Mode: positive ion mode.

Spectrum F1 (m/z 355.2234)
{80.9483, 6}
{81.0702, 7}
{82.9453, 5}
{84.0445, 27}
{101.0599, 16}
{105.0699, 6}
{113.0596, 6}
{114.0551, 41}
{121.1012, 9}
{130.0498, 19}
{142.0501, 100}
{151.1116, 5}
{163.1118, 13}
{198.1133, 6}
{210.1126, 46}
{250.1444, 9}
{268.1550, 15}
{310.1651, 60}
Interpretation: Ion formula probably C18H31N2O5+. This ion alone may not settle the call. Observed at 4.8 min.
Assigned peaks: 310.1651 C16H24NO5+; 268.1550 C14H22NO4+; 250.1444 C14H20NO3+; 210.1126 C11H16NO3+; 198.1133 C10H16NO3+; 163.1118 C11H15O+; 151.1116 C10H15O+; 142.0501 C6H8NO3+; 121.1012 C9H13+; 114.0551 C5H8NO2+; 113.0596 C6H9O2+; 105.0699 C8H9+; 101.0599 C5H9O2+; 84.0445 C4H6NO+; 81.0702 C6H9+

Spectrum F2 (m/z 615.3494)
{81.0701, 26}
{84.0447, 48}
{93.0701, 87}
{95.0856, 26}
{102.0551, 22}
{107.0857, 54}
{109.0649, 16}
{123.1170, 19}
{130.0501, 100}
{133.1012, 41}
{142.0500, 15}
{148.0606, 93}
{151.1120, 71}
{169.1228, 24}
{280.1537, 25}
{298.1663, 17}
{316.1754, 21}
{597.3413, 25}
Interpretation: Ion formula probably C30H51N2O11+. Observed at 3.8 min.
Assigned peaks: 316.1754 C15H26NO6+; 298.1663 C15H24NO5+; 169.1228 C10H17O2+; 151.1120 C10H15O+; 148.0606 C5H10NO4+; 142.0500 C6H8NO3+; 133.1012 C10H13+; 123.1170 C9H15+; 109.0649 C7H9O+; 107.0857 C8H11+; 102.0551 C4H8NO2+; 95.0856 C7H11+; 93.0701 C7H9+; 84.0447 C4H6NO+; 81.0701 C6H9+

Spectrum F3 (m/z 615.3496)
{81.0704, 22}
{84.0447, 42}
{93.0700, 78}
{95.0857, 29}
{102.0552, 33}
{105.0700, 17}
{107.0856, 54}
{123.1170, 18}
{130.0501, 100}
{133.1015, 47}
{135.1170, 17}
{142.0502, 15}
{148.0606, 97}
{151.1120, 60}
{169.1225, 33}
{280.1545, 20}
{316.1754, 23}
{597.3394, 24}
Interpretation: Ion formula probably C30H51N2O11+. Observed at 3.9 min.
Assigned peaks: 597.3394 C30H49N2O10+; 316.1754 C15H26NO6+; 280.1545 C15H22NO4+; 169.1225 C10H17O2+; 151.1120 C10H15O+; 148.0606 C5H10NO4+; 142.0502 C6H8NO3+; 135.1170 C10H15+; 133.1015 C10H13+; 123.1170 C9H15+; 107.0856 C8H11+; 105.0700 C8H9+; 102.0552 C4H8NO2+; 95.0857 C7H11+; 93.0700 C7H9+; 84.0447 C4H6NO+; 81.0704 C6H9+

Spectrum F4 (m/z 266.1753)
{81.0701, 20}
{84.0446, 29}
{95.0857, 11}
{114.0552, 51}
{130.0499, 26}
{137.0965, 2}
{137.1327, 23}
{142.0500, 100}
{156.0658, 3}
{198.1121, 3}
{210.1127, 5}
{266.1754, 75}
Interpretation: Ion C15H24NO3+, likely [M+H]+ of C15H23NO3; structure open. Observed at 3.1 min.
Assigned peaks: 266.1754 precursor; 210.1127 C11H16NO3+; 142.0500 C6H8NO3+; 137.1327 C10H17+; 114.0552 C5H8NO2+; 95.0857 C7H11+; 84.0446 C4H6NO+; 81.0701 C6H9+
Candidates, with the chance of each: CC(C)=CCCC(C)=CCN1C(=O)CCC1C(=O)O as [M+H]+ (in silico) (0.16); N-geranyl-L-glutamic acid, CC(C)=CCCC(C)=CCNC(CCC(=O)O)C(=O)O as [M+H-H2O]+ (0.09); CC(C)=CCCC(C)=CCN1CC(C(=O)O)CC1=O as [M+H]+ (0.04); none of these (0.71)

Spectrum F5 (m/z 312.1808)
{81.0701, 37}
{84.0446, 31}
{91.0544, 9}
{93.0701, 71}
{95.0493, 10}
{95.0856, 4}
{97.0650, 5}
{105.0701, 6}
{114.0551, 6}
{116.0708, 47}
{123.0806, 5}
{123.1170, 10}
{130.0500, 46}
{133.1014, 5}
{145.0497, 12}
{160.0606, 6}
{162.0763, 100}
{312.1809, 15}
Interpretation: Composition C16H26NO5+; not identified further. This scan alone may not settle the call. Observed at 4.1 min.
Assigned peaks: 312.1809 precursor; 162.0763 C6H12NO4+; 160.0606 C6H10NO4+; 145.0497 C6H9O4+; 133.1014 C10H13+; 123.1170 C9H15+; 123.0806 C8H11O+; 116.0708 C5H10NO2+; 114.0551 C5H8NO2+; 105.0701 C8H9+; 97.0650 C6H9O+; 95.0856 C7H11+; 95.0493 C6H7O+; 93.0701 C7H9+; 91.0544 C7H7+; 84.0446 C4H6NO+; 81.0701 C6H9+

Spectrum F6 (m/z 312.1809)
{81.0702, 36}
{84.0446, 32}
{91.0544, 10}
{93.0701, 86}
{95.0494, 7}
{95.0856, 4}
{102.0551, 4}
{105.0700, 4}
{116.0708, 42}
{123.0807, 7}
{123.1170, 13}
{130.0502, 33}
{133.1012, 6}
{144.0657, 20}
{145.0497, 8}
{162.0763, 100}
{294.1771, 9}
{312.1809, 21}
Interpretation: Composition C16H26NO5+; not identified further. This scan alone may not settle the call. Observed at 4.2 min.
Assigned peaks: 312.1809 precursor; 162.0763 C6H12NO4+; 145.0497 C6H9O4+; 144.0657 C6H10NO3+; 133.1012 C10H13+; 123.1170 C9H15+; 123.0807 C8H11O+; 116.0708 C5H10NO2+; 105.0700 C8H9+; 102.0551 C4H8NO2+; 95.0856 C7H11+; 95.0494 C6H7O+; 93.0701 C7H9+; 91.0544 C7H7+; 84.0446 C4H6NO+; 81.0702 C6H9+

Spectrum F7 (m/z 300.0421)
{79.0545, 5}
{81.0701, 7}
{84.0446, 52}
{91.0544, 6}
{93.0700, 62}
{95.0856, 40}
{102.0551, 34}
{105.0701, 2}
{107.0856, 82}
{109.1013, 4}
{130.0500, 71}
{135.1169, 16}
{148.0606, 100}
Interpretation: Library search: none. Ranked ion formulas (unconfirmed): C15H11NO4P+ (91% of fragment height). By mass alone: 148.0606 C5H10NO4+, 95.0856 C7H11+, 93.0700 C7H9+, 91.0544 C7H7+, 84.0446 C4H6NO+, 81.0701 C6H9+, 79.0545 C6H7+. Observed at 3.6 min.

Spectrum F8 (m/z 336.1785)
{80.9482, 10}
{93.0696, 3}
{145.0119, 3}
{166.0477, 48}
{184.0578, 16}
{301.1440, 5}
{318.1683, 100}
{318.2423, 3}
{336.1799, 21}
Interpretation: Ion formula probably C16H27NNaO5+. Observed at 4.1 min.
Assigned peaks: 336.1799 precursor; 318.1683 C16H25NNaO4+; 184.0578 C6H11NNaO4+; 166.0477 C6H9NNaO3+

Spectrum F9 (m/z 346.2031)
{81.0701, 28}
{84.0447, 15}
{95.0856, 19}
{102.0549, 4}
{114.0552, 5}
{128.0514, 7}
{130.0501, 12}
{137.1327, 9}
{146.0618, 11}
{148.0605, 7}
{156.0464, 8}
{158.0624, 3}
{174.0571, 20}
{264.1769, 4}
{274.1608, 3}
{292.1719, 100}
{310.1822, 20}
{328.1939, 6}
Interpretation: Ion formula probably C20H28NO4+. Observed at 3.2 min.

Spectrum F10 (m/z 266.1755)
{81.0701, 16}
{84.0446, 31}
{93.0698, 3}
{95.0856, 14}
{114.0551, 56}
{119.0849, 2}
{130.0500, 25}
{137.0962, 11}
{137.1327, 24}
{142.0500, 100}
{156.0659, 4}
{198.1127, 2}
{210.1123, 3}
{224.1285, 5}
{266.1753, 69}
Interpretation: Ion C15H24NO3+, likely [M+H]+ of C15H23NO3; structure open. Observed at 4.9 min.
Assigned peaks: 266.1753 precursor; 224.1285 C12H18NO3+; 156.0659 C7H10NO3+; 142.0500 C6H8NO3+; 137.1327 C10H17+; 137.0962 C9H13O+; 114.0551 C5H8NO2+; 95.0856 C7H11+; 84.0446 C4H6NO+; 81.0701 C6H9+
Candidates, with the chance of each: CC(C)=CCCC(C)=CCN1C(=O)CCC1C(=O)O as [M+H]+ (in silico) (0.16); N-geranyl-L-glutamic acid, CC(C)=CCCC(C)=CCNC(CCC(=O)O)C(=O)O as [M+H-H2O]+ (0.09); CC(C)=CCCC(C)=CCN1CC(C(=O)O)CC1=O as [M+H]+ (0.04); none of these (0.71)

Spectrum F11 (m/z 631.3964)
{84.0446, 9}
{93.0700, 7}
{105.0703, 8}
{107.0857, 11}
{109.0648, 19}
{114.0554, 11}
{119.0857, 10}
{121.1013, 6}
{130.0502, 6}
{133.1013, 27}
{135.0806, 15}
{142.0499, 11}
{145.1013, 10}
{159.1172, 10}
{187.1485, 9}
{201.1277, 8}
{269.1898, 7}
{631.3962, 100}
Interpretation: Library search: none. Ranked ion formulas (unconfirmed): C35H55N2O8+ (96% of fragment height). By mass alone: 159.1172 C12H15+, 145.1013 C11H13+, 142.0499 C6H8NO3+, 135.0806 C9H11O+, 133.1013 C10H13+, 121.1013 C9H13+, 119.0857 C9H11+, 114.0554 C5H8NO2+, 109.0648 C7H9O+, 107.0857 C8H11+, 105.0703 C8H9+, 93.0700 C7H9+, 84.0446 C4H6NO+. Observed at 4.6 min.

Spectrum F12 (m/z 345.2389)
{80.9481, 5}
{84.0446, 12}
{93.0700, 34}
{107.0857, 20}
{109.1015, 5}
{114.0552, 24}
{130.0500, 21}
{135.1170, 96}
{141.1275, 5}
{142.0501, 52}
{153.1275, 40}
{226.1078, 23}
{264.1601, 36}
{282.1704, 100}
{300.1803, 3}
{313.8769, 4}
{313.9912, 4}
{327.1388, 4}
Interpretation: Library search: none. No confident formula. By mass alone: 153.1275 C10H17O+, 142.0501 C6H8NO3+, 135.1170 C10H15+, 114.0552 C5H8NO2+, 107.0857 C8H11+, 93.0700 C7H9+, 84.0446 C4H6NO+. Observed at 4.3 min.

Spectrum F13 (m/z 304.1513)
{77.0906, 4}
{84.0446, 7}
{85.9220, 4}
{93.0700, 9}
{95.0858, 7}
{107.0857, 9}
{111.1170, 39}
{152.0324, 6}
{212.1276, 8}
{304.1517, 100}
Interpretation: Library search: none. Ranked ion formulas (unconfirmed): C13H26N3OS2+ (74% of fragment height). By mass alone: 111.1170 C8H15+, 107.0857 C8H11+, 95.0858 C7H11+, 93.0700 C7H9+, 84.0446 C4H6NO+. Observed at 3.6 min.

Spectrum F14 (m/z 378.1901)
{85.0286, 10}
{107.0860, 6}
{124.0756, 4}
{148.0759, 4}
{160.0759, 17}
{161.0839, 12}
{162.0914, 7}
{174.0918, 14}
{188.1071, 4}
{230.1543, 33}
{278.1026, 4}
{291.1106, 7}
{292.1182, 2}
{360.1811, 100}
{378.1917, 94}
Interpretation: Ion C20H28NO6+, likely [M+H]+ of C20H27NO6; structure open. Observed at 3.4 min.
Assigned peaks: 378.1917 precursor; 360.1811 C20H26NO5+; 278.1026 C14H16NO5+; 230.1543 C15H20NO+; 188.1071 C12H14NO+; 174.0918 C11H12NO+; 162.0914 C10H12NO+; 161.0839 C10H11NO+•; 160.0759 C10H10NO+; 107.0860 C8H11+; 85.0286 C4H5O2+

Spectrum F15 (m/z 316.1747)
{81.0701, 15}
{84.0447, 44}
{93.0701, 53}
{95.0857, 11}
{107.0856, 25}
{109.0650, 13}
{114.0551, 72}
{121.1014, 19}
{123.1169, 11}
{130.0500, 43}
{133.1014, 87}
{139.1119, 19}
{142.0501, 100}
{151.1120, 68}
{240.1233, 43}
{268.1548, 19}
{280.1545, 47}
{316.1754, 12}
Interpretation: Ion C15H26NO6+, likely [M+H]+ of C15H25NO6; structure open. Class: Carboxylic acids and derivatives. Observed at 3.5 min.
Assigned peaks: 316.1754 precursor; 280.1545 C15H22NO4+; 268.1548 C14H22NO4+; 240.1233 C12H18NO4+; 151.1120 C10H15O+; 142.0501 C6H8NO3+; 139.1119 C9H15O+; 133.1014 C10H13+; 123.1169 C9H15+; 121.1014 C9H13+; 114.0551 C5H8NO2+; 109.0650 C7H9O+; 107.0856 C8H11+; 95.0857 C7H11+; 93.0701 C7H9+; 84.0447 C4H6NO+; 81.0701 C6H9+

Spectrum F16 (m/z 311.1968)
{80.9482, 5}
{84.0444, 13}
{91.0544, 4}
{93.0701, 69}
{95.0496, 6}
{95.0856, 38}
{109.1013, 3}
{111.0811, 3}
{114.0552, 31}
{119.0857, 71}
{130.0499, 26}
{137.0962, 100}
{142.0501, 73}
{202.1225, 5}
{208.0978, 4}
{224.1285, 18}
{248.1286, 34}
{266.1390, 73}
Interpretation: Ion formula probably C16H27N2O4+. Observed at 4.7 min.
Assigned peaks: 266.1390 C14H20NO4+; 248.1286 C14H18NO3+; 224.1285 C12H18NO3+; 208.0978 C11H14NO3+; 202.1225 C13H16NO+; 142.0501 C6H8NO3+; 137.0962 C9H13O+; 119.0857 C9H11+; 114.0552 C5H8NO2+; 95.0856 C7H11+; 95.0496 C6H7O+; 93.0701 C7H9+; 91.0544 C7H7+; 84.0444 C4H6NO+

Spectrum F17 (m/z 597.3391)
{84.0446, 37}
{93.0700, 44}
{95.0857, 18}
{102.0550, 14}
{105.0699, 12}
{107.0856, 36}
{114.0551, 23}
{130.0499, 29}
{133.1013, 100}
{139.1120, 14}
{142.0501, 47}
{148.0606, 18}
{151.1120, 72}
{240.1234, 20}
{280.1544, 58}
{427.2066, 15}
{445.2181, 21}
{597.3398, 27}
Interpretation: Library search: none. Ranked ion formulas (unconfirmed): C30H49N2O10+ (93% of fragment height). If C30H49N2O10+: peaks explained: 445.2181 C20H33N2O9+, 280.1544 C15H22NO4+, 240.1234 C12H18NO4+, 151.1120 C10H15O+, 148.0606 C5H10NO4+, 142.0501 C6H8NO3+, 139.1120 C9H15O+, 133.1013 C10H13+, 114.0551 C5H8NO2+, 107.0856 C8H11+, 105.0699 C8H9+, 102.0550 C4H8NO2+, 95.0857 C7H11+, 93.0700 C7H9+, 84.0446 C4H6NO+. Observed at 5.0 min.

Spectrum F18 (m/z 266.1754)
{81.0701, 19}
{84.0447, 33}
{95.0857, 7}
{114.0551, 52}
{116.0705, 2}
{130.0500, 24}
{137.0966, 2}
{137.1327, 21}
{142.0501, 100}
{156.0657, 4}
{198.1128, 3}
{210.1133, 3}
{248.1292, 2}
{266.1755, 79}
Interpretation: Ion C15H24NO3+, likely [M+H]+ of C15H23NO3; structure open. Observed at 3.9 min.
Assigned peaks: 266.1755 precursor; 156.0657 C7H10NO3+; 142.0501 C6H8NO3+; 137.1327 C10H17+; 114.0551 C5H8NO2+; 95.0857 C7H11+; 84.0447 C4H6NO+; 81.0701 C6H9+
Candidates, with the chance of each: CC(C)=CCCC(C)=CCN1C(=O)CCC1C(=O)O as [M+H]+ (in silico) (0.16); N-geranyl-L-glutamic acid, CC(C)=CCCC(C)=CCNC(CCC(=O)O)C(=O)O as [M+H-H2O]+ (0.09); CC(C)=CCCC(C)=CCN1CC(C(=O)O)CC1=O as [M+H]+ (0.04); none of these (0.71)

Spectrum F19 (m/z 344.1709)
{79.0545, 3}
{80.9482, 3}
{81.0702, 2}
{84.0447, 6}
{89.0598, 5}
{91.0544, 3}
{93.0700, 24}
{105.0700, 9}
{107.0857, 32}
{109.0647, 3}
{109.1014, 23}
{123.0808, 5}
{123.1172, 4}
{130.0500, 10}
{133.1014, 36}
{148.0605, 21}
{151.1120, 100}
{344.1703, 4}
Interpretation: Ion C16H26NO7+, likely [M+H]+ of C16H25NO7; structure open. Class: Carboxylic acids and derivatives. Observed at 3.0 min.
Assigned peaks: 344.1703 precursor; 151.1120 C10H15O+; 148.0605 C5H10NO4+; 133.1014 C10H13+; 123.0808 C8H11O+; 109.1014 C8H13+; 107.0857 C8H11+; 105.0700 C8H9+; 93.0700 C7H9+; 89.0598 C4H9O2+; 84.0447 C4H6NO+

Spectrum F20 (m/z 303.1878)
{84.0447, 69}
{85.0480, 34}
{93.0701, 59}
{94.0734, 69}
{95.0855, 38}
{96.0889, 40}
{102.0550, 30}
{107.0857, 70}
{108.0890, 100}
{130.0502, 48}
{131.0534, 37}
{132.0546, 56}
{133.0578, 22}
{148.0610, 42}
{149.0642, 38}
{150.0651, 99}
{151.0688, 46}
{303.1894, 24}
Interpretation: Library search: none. No confident formula. By mass alone: 107.0857 C8H11+, 102.0550 C4H8NO2+, 95.0855 C7H11+, 93.0701 C7H9+, 84.0447 C4H6NO+. Observed at 3.6 min.

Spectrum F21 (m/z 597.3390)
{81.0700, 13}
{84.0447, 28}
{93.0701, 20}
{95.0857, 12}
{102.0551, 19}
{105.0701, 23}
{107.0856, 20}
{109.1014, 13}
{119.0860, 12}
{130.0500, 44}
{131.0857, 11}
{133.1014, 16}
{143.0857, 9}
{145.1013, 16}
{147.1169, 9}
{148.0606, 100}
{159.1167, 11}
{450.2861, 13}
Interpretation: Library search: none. Ranked ion formulas (unconfirmed): C30H49N2O10+ (100% of fragment height). By mass alone: 159.1167 C12H15+, 148.0606 C5H10NO4+, 147.1169 C11H15+, 145.1013 C11H13+, 143.0857 C11H11+, 133.1014 C10H13+, 131.0857 C10H11+, 119.0860 C9H11+, 109.1014 C8H13+, 107.0856 C8H11+, 105.0701 C8H9+, 102.0551 C4H8NO2+, 95.0857 C7H11+, 93.0701 C7H9+, 84.0447 C4H6NO+, 81.0700 C6H9+. Observed at 4.2 min.

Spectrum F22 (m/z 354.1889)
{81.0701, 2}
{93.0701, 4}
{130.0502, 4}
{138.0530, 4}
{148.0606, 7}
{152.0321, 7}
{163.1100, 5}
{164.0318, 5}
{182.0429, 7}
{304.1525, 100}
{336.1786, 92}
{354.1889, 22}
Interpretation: Ion formula probably C16H29NNaO6+. Observed at 3.3 min.
Assigned peaks: 354.1889 precursor; 336.1786 C16H27NNaO5+; 182.0429 C6H9NNaO4+; 164.0318 C6H7NNaO3+; 163.1100 C9H16NaO+; 152.0321 C5H7NNaO3+; 148.0606 C5H10NO4+

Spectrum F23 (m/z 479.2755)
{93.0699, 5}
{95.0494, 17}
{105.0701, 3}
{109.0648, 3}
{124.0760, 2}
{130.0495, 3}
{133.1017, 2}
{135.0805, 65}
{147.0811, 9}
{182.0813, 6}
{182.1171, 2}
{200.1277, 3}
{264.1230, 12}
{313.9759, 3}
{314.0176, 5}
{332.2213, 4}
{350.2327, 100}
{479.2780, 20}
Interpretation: Ion formula probably C25H39N2O7+. Observed at 3.8 min.
Assigned peaks: 479.2780 precursor; 350.2327 C20H32NO4+; 264.1230 C14H18NO4+; 182.0813 C9H12NO3+; 147.0811 C10H11O+; 135.0805 C9H11O+; 95.0494 C6H7O+; 93.0699 C7H9+

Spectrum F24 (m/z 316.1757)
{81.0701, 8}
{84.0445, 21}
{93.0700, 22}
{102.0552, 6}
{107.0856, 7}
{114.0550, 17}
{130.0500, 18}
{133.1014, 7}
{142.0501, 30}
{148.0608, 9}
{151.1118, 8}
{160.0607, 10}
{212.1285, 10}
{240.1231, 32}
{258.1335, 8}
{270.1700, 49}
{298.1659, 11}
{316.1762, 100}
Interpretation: Ion C15H26NO6+, likely [M+H]+ of C15H25NO6; structure open. Class: Carboxylic acids and derivatives. Observed at 3.8 min.
Assigned peaks: 316.1762 precursor; 298.1659 C15H24NO5+; 270.1700 C14H24NO4+; 258.1335 C12H20NO5+; 240.1231 C12H18NO4+; 212.1285 C11H18NO3+; 160.0607 C6H10NO4+; 151.1118 C10H15O+; 148.0608 C5H10NO4+; 142.0501 C6H8NO3+; 133.1014 C10H13+; 114.0550 C5H8NO2+; 107.0856 C8H11+; 102.0552 C4H8NO2+; 93.0700 C7H9+; 84.0445 C4H6NO+; 81.0701 C6H9+

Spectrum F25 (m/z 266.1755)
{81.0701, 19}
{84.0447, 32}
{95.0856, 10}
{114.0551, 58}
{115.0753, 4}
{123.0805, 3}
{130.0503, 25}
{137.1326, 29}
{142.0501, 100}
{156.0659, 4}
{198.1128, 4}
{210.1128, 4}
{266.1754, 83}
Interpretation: Ion C15H24NO3+, likely [M+H]+ of C15H23NO3; structure open. Observed at 4.3 min.
Assigned peaks: 266.1754 precursor; 210.1128 C11H16NO3+; 142.0501 C6H8NO3+; 137.1326 C10H17+; 114.0551 C5H8NO2+; 95.0856 C7H11+; 84.0447 C4H6NO+; 81.0701 C6H9+
Candidates, with the chance of each: CC(C)=CCCC(C)=CCN1C(=O)CCC1C(=O)O as [M+H]+ (in silico) (0.16); N-geranyl-L-glutamic acid, CC(C)=CCCC(C)=CCNC(CCC(=O)O)C(=O)O as [M+H-H2O]+ (0.09); CC(C)=CCCC(C)=CCN1CC(C(=O)O)CC1=O as [M+H]+ (0.04); none of these (0.71)

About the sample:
Instrument: Q Exactive
Run type: standard
Method: Q Exactive
Material: 7'-OH-L-NGG
Study: 220420 CCEP2107JA EnvMetabOrbi
Keywords: Ocean
